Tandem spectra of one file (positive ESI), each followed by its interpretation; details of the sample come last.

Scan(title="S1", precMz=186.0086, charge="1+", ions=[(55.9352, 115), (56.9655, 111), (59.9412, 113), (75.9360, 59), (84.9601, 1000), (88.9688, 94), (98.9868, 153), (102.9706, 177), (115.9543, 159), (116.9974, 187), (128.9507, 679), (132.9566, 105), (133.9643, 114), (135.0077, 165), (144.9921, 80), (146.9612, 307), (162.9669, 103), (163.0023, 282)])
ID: Reads as inorganic or metal-containing ion. (p = 0.80). Observed at 0.3 min.

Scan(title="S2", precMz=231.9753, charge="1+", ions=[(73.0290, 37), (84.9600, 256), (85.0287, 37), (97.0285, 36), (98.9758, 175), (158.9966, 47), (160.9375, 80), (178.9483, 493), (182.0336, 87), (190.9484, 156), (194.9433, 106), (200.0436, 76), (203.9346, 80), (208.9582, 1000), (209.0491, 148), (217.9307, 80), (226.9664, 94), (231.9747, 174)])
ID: Reads as inorganic or metal-containing ion. (p = 0.80). Observed at 0.5 min.

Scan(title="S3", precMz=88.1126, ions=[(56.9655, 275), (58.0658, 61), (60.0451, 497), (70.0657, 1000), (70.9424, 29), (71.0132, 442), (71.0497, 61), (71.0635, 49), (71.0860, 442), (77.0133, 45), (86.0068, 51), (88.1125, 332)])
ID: Ion formula probably C5H14N+. Observed at 0.5 min.

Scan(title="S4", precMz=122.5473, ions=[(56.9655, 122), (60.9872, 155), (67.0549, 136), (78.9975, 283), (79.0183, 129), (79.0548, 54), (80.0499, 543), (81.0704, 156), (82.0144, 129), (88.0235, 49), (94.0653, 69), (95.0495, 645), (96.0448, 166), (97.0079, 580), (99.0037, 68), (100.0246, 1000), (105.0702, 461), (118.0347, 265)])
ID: Formula: undetermined. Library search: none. Observed at 0.5 min.

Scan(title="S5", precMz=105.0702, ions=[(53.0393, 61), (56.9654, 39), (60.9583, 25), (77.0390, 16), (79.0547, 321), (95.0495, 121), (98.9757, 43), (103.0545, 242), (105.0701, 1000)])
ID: Composition C8H9+; not identified further. Observed at 0.5 min.

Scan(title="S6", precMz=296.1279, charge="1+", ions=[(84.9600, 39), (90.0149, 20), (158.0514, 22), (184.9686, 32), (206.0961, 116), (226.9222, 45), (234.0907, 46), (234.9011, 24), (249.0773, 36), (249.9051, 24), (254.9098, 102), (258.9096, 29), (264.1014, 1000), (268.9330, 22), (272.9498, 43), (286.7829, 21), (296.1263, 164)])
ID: Neutral losses: CH4O to 264.1014. Formula candidates: C18H18NO3+ (score 0.84, explains 40%). The first would be C18H17NO3 as [M+H]+. Under C18H18NO3+: peaks explained: 264.1014 C17H14NO2+, 234.0907 C16H12NO+, 206.0961 C15H12N+. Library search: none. Observed at 0.6 min.

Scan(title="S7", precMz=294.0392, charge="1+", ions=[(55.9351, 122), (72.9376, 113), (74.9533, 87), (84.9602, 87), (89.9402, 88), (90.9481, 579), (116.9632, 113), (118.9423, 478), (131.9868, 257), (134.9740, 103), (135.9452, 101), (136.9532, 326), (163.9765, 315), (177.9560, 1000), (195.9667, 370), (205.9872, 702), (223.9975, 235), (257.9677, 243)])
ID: Reads as inorganic or metal-containing ion. (p = 0.80). Observed at 0.7 min.

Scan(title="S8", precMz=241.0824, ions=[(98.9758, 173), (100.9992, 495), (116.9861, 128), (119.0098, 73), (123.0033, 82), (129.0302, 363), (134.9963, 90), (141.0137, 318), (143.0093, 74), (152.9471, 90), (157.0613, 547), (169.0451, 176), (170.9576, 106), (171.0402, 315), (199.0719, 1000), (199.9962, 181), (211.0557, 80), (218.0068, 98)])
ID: Neutral losses: C2H2O to 199.0719. Low-mass fragments fit 171.0402 C6H7N2O4+, 157.0613 C6H9N2O3+. Formula: undetermined. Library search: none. Observed at 0.7 min.

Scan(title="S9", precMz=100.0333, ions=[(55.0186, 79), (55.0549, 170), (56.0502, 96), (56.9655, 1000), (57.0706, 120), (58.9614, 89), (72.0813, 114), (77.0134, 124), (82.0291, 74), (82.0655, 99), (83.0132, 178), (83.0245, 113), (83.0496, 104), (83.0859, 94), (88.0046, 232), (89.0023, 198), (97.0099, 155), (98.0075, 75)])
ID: Low-mass fragments fit 55.0549 C4H7+. Formula: undetermined. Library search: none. Observed at 0.7 min.

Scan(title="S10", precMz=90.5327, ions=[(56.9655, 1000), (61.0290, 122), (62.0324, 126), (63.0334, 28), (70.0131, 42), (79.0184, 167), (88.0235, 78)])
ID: Formula: undetermined. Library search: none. Observed at 1.4 min.

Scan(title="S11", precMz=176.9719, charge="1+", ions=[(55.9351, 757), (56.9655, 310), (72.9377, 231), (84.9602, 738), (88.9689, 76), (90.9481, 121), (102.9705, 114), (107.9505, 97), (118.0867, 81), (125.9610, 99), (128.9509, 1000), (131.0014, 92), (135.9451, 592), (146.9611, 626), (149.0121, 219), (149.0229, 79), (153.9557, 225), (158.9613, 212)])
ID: Reads as inorganic or metal-containing ion. (p = 0.80). Observed at 2.6 min.

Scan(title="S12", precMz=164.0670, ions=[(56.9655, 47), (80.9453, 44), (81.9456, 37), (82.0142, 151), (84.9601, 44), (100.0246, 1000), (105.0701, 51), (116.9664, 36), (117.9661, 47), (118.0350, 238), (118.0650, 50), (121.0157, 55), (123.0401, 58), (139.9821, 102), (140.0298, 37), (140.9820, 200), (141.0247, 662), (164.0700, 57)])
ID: Low-mass fragments fit 105.0701 C8H9+. Formula: undetermined. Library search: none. Observed at 2.8 min.

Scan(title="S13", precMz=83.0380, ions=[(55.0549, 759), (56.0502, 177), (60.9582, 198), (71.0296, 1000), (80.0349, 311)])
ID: Formula: undetermined. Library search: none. Observed at 3.1 min.

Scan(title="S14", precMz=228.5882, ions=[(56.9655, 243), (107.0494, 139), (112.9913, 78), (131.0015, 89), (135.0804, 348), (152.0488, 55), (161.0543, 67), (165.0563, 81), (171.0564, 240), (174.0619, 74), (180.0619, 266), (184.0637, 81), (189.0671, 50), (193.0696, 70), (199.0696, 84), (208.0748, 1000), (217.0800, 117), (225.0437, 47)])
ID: Formula: undetermined. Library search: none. Observed at 4.2 min.

Scan(title="S15", precMz=423.1912, charge="1+", ions=[(212.0942, 26), (237.1018, 11), (289.1337, 20), (303.1492, 21, "C20H19N2O+ (loss of C4H8O4)"), (348.1463, 400, "C21H20N2O3+•"), (363.1699, 512, "C22H23N2O3+ (loss of C2H4O2)"), (408.1654, 44), (423.1910, 1000, "C24H27N2O5+ (precursor)")])
ID: Ion C24H27N2O5+, likely [M+H]+ of C24H26N2O5; structure open. (p = 0.86). Observed at 4.2 min.

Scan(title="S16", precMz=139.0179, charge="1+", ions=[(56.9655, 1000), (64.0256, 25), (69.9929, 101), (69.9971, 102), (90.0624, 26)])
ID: Ion formula probably C10H3O+. Some main peaks are unassigned, so the spectrum may be mixed. Observed at 5.0 min.

Scan(title="S17", precMz=404.2039, charge="1+", ions=[(70.8951, 29), (144.0808, 24), (151.1923, 28), (206.9041, 31), (284.1606, 35), (344.1827, 642, "C18H27NNaO4+ (loss of C2H4O2)"), (404.2035, 1000, "C20H31NNaO6+ (precursor)")])
ID: Ion formula probably C20H31NNaO6+. (p = 0.83). Observed at 5.1 min.
Ranked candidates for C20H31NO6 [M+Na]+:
CCCCCC(C=CC1OC(OC)CC(OC(C)=O)C1CC#N)OC(C)=O, p=12%
other, p=88%

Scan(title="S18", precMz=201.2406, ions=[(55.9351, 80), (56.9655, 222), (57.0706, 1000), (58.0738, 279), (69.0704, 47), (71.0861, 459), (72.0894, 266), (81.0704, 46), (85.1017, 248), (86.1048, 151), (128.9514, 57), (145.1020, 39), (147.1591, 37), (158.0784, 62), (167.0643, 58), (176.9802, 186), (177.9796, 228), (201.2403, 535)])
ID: Formula: undetermined. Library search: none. Observed at 5.4 min.

Scan(title="S19", precMz=303.1337, ions=[(53.0393, 30, "C4H5+"), (79.0547, 28, "C6H7+"), (88.0761, 36, "C4H10NO+"), (92.0498, 35, "C6H6N+"), (93.0576, 68, "C6H7N+•"), (95.0493, 105, "C6H7O+"), (109.0523, 35, "C6H7NO+•"), (109.0648, 51, "C7H9O+ (loss of C9H10N2O3)"), (122.0362, 167, "C7H6O2+•"), (124.0757, 94, "C7H10NO+ (loss of C9H9NO3)"), (125.0598, 97, "C7H9O2+ (loss of C9H10N2O2)"), (136.0393, 55, "C7H6NO2+ (loss of C9H13NO2)"), (150.0548, 253, "C8H8NO2+ (loss of C8H11NO2)"), (151.0626, 190, "C8H9NO2+•"), (152.0703, 110, "C8H10NO2+ (loss of C8H9NO2)"), (166.0858, 29, "C9H12NO2+ (loss of C7H7NO2)"), (288.1100, 32, "C15H16N2O4+•"), (303.1333, 1000, "C16H19N2O4+ (precursor)")])
ID: Tentatively bis(2,5-dimethoxyphenyl)diazene, COc1ccc(OC)c(N=Nc2cc(OC)ccc2OC)c1 or a related isomer (C16H18N2O4, [M+H]+). (p = 0.52). Observed at 5.6 min.
Ranked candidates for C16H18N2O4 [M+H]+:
bis(2,5-dimethoxyphenyl)diazene, COc1ccc(OC)c(N=Nc2cc(OC)ccc2OC)c1, p=22%
bis(2,4-dimethoxyphenyl)diazene, COc1ccc(N=Nc2ccc(OC)cc2OC)c(OC)c1, p=11%
bis(2,6-dimethoxyphenyl)diazene, COc1cccc(OC)c1N=Nc1c(OC)cccc1OC, p=3%
COc1ccc(CO)cc1N=Nc1cc(CO)ccc1OC, p=3%
other, p=61%

Scan(title="S20", precMz=270.2793, charge="1+", ions=[(55.0549, 13, "C4H7+"), (57.0706, 113, "C4H9+"), (70.0658, 100, "C4H8N+"), (71.0863, 61, "C5H11+ (loss of C12H25NO)"), (71.1045, 36), (85.1017, 14, "C6H13+ (loss of C11H23NO)"), (88.0761, 294, "C4H10NO+ (loss of C13H26)"), (164.0060, 11), (166.0588, 11), (189.8904, 12), (194.0444, 12), (250.1327, 21), (270.2787, 1000, "C17H36NO+ (precursor)")])
ID: Tentatively 4-tridecylmorpholine, CCCCCCCCCCCCCN1CCOCC1 or a related isomer (C17H35NO, [M+H]+). (p = 0.66). Observed at 5.6 min.
Ranked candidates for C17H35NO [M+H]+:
4-tridecylmorpholine, CCCCCCCCCCCCCN1CCOCC1, p=66%
4-(11-methyldodecyl)morpholine, CC(C)CCCCCCCCCCN1CCOCC1, p=3%
other, p=31%

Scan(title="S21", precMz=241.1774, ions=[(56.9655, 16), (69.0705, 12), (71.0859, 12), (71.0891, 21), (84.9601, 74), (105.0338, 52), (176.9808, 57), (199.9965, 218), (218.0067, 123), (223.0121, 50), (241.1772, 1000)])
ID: Low-mass fragments fit 71.0859 C5H11+. Formula: undetermined. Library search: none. Observed at 5.9 min.

Scan(title="S22", precMz=315.1951, ions=[(57.0705, 57, "C4H9+"), (86.0605, 155), (117.0699, 77, "C9H9+ (loss of C11H18O3)"), (129.0698, 41, "C10H9+ (loss of C10H18O3)"), (131.0852, 58, "C10H11+ (loss of C10H16O3)"), (145.0646, 94, "C10H9O+ (loss of C10H18O2)"), (147.0805, 76, "C10H11O+ (loss of C10H16O2)"), (149.0594, 66, "C9H9O2+ (loss of C11H18O)"), (157.0647, 49, "C11H9O+ (loss of C9H18O2)"), (171.0801, 109, "C12H11O+ (loss of C8H16O2)"), (187.1116, 1000, "C13H15O+ (loss of C7H12O2)"), (199.1112, 95, "C14H15O+ (loss of C6H12O2)"), (209.1319, 43, "C16H17+ (loss of C4H10O3)"), (213.1276, 96, "C15H17O+ (loss of C5H10O2)"), (227.1428, 73, "C16H19O+ (loss of C4H8O2)"), (269.1907, 65, "C19H25O+ (loss of CH2O2)"), (297.2974, 308), (315.1952, 745, "C20H27O3+ (precursor)")])
ID: [M+H]+ of C20H26O3; probably CC(C)c1ccc2c(c1)C(=O)CC1C(C)(C(=O)O)CCCC21C or a near isomer. Likely class: Prenol lipids. (p = 0.89). Observed at 6.2 min.
Ranked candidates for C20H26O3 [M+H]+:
CC(C)c1ccc2c(c1)C(=O)CC1C(C)(C(=O)O)CCCC21C, p=32%
CC(C)c1ccc2c(c1)C(=O)CC1C(C)(C)CCCC21C(=O)O, p=6%
CC(C)c1ccc2c(c1)C(=O)CC1C(C)(OC=O)CCCC21C, p=5%
CC(C)c1ccc2c(c1)CC(=O)C1C(C)(C(=O)O)CCCC21C, p=4%
CC(C)c1ccc2c(c1)C(=O)CC1(C)C(C(=O)O)CCCC21C, p=4%
other, p=49%

Scan(title="S23", precMz=286.3101, ions=[(57.0706, 136, "C4H9+"), (58.0658, 209, "C3H8N+"), (71.0861, 64, "C5H11+"), (76.0761, 238, "C3H10NO+"), (85.1014, 21, "C6H13+"), (86.0603, 17), (172.9063, 14), (192.8792, 13), (234.9322, 24), (252.9447, 57), (262.9269, 130), (268.2624, 58), (280.9387, 59), (286.3098, 1000, "C18H40NO+ (precursor)")])
ID: Ion C18H40NO+, likely [M+H]+ of C18H39NO; structure open. (p = 0.83). Observed at 6.2 min.
Ranked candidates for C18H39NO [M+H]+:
1-(pentadecylamino)propan-2-ol, CCCCCCCCCCCCCCCNCC(C)O, p=7%
2-[methyl(pentadecyl)amino]ethanol, CCCCCCCCCCCCCCCN(C)CCO, p=4%
other, p=89%

Scan(title="S24", precMz=300.3257, charge="1+", ions=[(56.9655, 52), (57.0706, 168, "C4H9+"), (62.0607, 59, "C2H8NO+"), (84.9600, 231), (102.9702, 34), (126.0940, 24), (127.0719, 24), (149.9394, 27), (226.2534, 35, "C15H32N+ (loss of C4H10O)"), (244.2637, 371, "C15H34NO+ (loss of C4H8)"), (260.2932, 26), (277.0746, 162), (295.0850, 41), (300.3252, 1000, "C19H42NO+ (precursor)")])
ID: Ion C19H42NO+, likely [M+H]+ of C19H41NO; structure open. A better scan would help confirm this. (p = 0.88). Observed at 6.2 min.

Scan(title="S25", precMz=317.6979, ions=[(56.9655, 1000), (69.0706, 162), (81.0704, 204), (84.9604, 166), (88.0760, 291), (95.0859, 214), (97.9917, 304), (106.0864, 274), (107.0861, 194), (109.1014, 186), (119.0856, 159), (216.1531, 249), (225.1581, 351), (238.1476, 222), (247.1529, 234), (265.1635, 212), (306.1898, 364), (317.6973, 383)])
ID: Low-mass fragments fit 109.1014 C8H13+, 107.0861 C8H11+, 106.0864 C4H12NO2+, 95.0859 C7H11+, 88.0760 C4H10NO+, 81.0704 C6H9+, 69.0706 C5H9+. Formula: undetermined. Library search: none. Observed at 6.6 min.

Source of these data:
Acquired on: Q Exactive Plus
Setting: city: Ladera Ranch
State: CA
Material: backyard soil
Method: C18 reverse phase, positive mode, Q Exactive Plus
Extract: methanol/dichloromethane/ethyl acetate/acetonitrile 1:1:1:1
Study: Universtiy of Oklahoma USA soils 2019
